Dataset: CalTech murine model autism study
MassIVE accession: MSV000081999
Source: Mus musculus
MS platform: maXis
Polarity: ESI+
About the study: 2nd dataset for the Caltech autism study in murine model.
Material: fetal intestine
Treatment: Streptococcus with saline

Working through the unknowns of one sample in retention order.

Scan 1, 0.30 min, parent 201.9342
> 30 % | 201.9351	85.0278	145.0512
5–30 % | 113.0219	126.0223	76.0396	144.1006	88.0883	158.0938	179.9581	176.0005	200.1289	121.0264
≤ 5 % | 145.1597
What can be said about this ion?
Unassigned.

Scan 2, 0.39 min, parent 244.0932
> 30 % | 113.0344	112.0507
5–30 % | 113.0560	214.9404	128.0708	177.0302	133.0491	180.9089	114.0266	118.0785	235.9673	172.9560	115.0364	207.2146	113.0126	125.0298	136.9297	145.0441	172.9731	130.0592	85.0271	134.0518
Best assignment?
Ion C9H14N3O5+, likely [M+H]+ of C9H13N3O5; structure open.
Chance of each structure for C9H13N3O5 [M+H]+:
- CC(=O)c1ncn(C2OC(CO)C(O)C2O)n1 (0.39)
- not listed (0.61)
Annotated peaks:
- 112.0507 C4H6N3O+
- 113.0344 C4H5N2O2+
- 128.0708 C6H10NO2+
- 133.0491 C5H9O4+
- 177.0302 C8H5N2O3+

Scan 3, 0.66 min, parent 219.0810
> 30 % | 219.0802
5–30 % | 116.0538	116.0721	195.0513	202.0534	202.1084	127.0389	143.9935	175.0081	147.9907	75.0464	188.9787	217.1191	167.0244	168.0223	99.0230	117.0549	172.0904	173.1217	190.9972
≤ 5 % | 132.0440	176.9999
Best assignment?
Losses from the precursor: NH3 to 202.0534. Fragments with one fitting formula: 127.0389 C6H7O3+.

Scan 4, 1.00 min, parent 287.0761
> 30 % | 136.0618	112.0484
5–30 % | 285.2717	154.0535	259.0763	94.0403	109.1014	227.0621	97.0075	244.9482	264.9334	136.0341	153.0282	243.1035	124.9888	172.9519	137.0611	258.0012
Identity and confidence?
Fragments with one fitting formula: 136.0618 C5H6N5+. Commonly read as 136.0618 (protonated adenine), though other structures fit.

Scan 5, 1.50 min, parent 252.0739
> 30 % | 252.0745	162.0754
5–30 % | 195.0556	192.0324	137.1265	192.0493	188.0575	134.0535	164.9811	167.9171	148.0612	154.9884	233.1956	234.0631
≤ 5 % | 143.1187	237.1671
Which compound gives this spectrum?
Losses from the precursor: H2O to 234.0631, CH2O2 + H2O to 188.0575.

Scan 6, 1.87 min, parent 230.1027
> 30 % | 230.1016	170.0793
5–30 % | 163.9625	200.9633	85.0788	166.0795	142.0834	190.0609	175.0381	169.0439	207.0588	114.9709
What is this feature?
Ion formula probably C10H16NO5+. This scan alone may not settle the call.

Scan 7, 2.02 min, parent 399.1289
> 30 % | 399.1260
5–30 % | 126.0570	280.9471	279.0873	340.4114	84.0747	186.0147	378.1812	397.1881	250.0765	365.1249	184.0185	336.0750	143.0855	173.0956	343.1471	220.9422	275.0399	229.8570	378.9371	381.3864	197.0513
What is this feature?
Ion formula probably C17H20N4NaO6+. This ion alone may not settle the call.

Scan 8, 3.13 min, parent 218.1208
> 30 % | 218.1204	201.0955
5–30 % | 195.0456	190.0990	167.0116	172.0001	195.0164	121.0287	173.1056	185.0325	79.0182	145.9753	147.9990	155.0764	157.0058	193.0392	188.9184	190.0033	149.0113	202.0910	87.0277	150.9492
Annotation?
Unassigned.

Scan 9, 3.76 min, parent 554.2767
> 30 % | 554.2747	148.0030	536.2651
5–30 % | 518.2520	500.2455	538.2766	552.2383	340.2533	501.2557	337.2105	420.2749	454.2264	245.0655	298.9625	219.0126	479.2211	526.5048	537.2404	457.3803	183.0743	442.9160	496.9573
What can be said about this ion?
Ion formula probably C26H45NNaO8S+. Class: Steroids and steroid derivatives.
Annotated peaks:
- 219.0126 C7H7O8+
- 245.0655 C10H13O7+
- 420.2749 C24H38NO5+
- 454.2264 C23H36NO6S+
- 536.2651 C26H43NNaO7S+
- 554.2747 precursor

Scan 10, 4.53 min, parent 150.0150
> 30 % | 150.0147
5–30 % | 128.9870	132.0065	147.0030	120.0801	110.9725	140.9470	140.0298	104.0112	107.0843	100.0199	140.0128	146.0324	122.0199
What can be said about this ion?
Losses from the precursor: CO to 122.0199.

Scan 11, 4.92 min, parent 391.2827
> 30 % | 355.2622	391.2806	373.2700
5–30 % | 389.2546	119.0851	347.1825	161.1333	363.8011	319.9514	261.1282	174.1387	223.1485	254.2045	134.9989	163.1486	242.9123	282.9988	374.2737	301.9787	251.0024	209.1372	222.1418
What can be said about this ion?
Ion formula probably C22H40NaO4+.

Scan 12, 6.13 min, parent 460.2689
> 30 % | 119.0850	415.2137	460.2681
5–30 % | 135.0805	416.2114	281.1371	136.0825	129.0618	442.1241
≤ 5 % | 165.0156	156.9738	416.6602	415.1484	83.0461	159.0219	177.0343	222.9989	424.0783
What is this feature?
Fragments with one fitting formula: 135.0805 C9H11O+, 119.0850 C9H11+.

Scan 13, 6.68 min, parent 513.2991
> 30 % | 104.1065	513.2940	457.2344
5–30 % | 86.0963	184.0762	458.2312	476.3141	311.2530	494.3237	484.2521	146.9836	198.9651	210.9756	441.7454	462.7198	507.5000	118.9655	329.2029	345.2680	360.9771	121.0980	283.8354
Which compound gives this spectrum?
Losses from the precursor: C4H8 to 457.2344. Fragments with one fitting formula: 104.1065 C5H14NO+, 86.0963 C5H12N+. Commonly read as 104.1065 (choline), though other structures fit.

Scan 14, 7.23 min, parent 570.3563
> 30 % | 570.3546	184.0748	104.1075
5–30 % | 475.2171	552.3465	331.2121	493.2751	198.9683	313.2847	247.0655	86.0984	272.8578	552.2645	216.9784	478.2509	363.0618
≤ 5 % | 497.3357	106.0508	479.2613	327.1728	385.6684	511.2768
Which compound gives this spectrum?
Likely the lipid LPC 22:5 (C30H52NO7P, [M+H]+).
Annotated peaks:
- 104.1075 C5H14NO+
- 106.0508 C3H8NO3+
- 184.0748 C12H10NO+
- 327.1728 C17H28O4P+
- 552.3465 C30H51NO6P+
- 570.3546 precursor

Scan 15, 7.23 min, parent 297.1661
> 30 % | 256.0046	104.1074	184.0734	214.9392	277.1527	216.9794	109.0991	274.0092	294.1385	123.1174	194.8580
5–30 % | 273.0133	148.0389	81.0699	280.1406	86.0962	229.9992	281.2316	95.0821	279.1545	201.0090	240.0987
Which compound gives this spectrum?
Losses from the precursor: H2O to 279.1545. Fragments with one fitting formula: 123.1174 C9H15+, 104.1074 C5H14NO+, 86.0962 C5H12N+, 81.0699 C6H9+. Commonly read as 104.1074 (choline), though other structures fit.

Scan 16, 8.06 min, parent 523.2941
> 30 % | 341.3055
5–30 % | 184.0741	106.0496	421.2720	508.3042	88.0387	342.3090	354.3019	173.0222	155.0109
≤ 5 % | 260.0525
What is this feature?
Fragments with one fitting formula: 106.0496 C3H8NO3+, 88.0387 C3H6NO2+.

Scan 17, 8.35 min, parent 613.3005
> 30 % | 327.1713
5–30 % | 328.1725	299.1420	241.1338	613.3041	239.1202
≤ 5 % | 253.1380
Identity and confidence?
Ion formula probably C35H41N4O6+.
Annotated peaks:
- 241.1338 C15H17N2O+
- 253.1380 C9H21N2O6+
- 299.1420 C22H19O+
- 327.1713 C19H23N2O3+
- 613.3041 precursor

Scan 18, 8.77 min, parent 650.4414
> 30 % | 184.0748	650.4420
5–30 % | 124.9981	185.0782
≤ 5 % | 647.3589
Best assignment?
Ion C33H65NO9P+, likely [M+H]+ of C33H64NO9P; structure open. Class: Glycerophospholipids. This scan alone may not settle the call.
Annotated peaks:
- 184.0748 C12H10NO+
- 650.4420 precursor

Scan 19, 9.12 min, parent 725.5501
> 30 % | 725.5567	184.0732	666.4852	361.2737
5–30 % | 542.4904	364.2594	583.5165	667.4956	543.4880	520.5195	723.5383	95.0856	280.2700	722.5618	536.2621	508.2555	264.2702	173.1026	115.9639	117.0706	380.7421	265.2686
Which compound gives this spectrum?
Fragments with one fitting formula: 173.1026 C6H13N4O2+, 95.0856 C7H11+.

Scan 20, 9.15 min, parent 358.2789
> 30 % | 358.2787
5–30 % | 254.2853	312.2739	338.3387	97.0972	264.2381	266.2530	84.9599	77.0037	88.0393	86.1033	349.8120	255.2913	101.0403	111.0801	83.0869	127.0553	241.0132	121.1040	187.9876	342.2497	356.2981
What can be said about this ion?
Losses from the precursor: CH2O2 to 312.2739. Fragments with one fitting formula: 88.0393 C3H6NO2+.

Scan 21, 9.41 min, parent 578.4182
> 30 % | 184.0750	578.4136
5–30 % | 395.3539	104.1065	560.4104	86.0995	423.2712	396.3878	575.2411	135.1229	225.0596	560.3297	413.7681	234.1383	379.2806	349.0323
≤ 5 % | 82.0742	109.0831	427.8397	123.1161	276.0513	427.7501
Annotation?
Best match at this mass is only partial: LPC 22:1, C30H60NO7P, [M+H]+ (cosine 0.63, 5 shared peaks). Candidate ion formulas, none certain: C30H61NO7P+, score 0.85; C32H56N3O6+, score 0.14. If right, neutral C30H60NO7P, [M+H]+. Assuming C30H61NO7P+: assigned ions: 184.0750 C12H10NO+, 123.1161 C9H15+, 104.1065 C5H14NO+.

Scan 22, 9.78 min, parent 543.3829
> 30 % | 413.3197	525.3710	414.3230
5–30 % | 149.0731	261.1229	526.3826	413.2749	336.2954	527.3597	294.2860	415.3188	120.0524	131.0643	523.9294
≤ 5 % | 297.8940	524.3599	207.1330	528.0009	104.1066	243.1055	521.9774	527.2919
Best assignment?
Ion formula probably C29H55N2O5S+.
Annotated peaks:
- 104.1066 C5H14NO+
- 131.0643 C5H11N2S+
- 207.1330 C8H19N2O4+
- 243.1055 C12H19O3S+
- 261.1229 C14H17N2O3+
- 413.2749 C26H39NOS+•
- 413.3197 C23H45N2O2S+
- 415.3188 C27H43O3+
- 525.3710 C29H53N2O4S+
